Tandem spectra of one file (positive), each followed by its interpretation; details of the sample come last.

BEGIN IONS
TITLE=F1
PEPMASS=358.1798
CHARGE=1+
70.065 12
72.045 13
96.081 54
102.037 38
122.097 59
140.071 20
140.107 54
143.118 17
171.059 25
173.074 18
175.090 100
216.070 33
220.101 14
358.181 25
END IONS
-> Ion C16H28N3O4S+, likely [M+H]+ of C16H27N3O4S; structure open. RT 24 s.
Candidates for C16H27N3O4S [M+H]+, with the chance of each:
- CC(O)CC1N=C(C(=O)O)C(SC2CNC(C(=O)N(C)C)C2)C1C (in silico), p=0.18
- not listed, p=0.82
Annotated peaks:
- 70.065 C4H8N+
- 72.045 C3H6NO+
- 96.081 C6H10N+
- 102.037 C4H8NS+
- 122.097 C8H12N+
- 140.071 C7H10NO2+
- 140.107 C8H14NO+
- 143.118 C7H15N2O+
- 171.059 C7H11N2OS+ loss of C9H17NO3
- 173.074 C7H13N2OS+ loss of C9H15NO3
- 175.090 C7H15N2OS+ loss of C9H13NO3
- 216.070 C9H14NO3S+ loss of C7H14N2O
- 220.101 C9H18NO3S+ loss of C7H10N2O
- 358.181 C16H28N3O4S+ precursor

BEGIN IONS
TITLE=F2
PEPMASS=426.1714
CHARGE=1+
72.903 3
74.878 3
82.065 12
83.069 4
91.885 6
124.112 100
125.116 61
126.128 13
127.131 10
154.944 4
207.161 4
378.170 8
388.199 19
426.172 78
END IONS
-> Fragments with one fitting formula: 126.128 C8H16N+, 124.112 C8H14N+, 82.065 C5H8N+. Formula: undetermined. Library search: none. RT 120 s.

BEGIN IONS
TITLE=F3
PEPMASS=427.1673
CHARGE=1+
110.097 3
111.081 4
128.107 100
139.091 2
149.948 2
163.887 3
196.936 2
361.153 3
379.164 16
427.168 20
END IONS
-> Losses from the precursor: CH4S to 379.164. Fragments with one fitting formula: 128.107 C7H14NO+. Formula: undetermined. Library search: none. RT 110 s.

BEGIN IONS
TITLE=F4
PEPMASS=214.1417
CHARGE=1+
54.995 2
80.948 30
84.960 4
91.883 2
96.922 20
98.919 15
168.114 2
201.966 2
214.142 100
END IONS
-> Ion formula C9H21NNaO3+; adduct and structure open. This ion alone may not settle the call. RT 18 s.

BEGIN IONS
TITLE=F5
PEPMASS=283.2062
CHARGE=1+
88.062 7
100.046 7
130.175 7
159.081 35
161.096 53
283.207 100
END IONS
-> Ion C20H27O+, likely [M+H]+ of C20H26O; structure open. RT 308 s.
Candidates, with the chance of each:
- C=CC1CCC2C3CCc4cc(O)ccc4C3CCC12C as [M+H]+, p=0.15
- CCC1CC2(C)C(O)CCC2C2CCc3cc(O)ccc3C12 as [M+H-H2O]+, p=0.08
- C=C1CCC2C3CCc4cc(O)c(C)cc4C3CCC12C as [M+H]+, p=0.07
- not listed, p=0.70
Annotated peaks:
- 159.081 C11H11O+ loss of C9H16
- 161.096 C11H13O+ loss of C9H14
- 283.207 C20H27O+ precursor

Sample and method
Organism or sample type: Homo sapiens
MS platform: Q Exactive
Study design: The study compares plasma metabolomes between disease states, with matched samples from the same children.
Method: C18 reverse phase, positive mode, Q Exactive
Extract: methanol-water 4:1
Material: blood plasma
Clinical group: other illness (unspecified)
Title: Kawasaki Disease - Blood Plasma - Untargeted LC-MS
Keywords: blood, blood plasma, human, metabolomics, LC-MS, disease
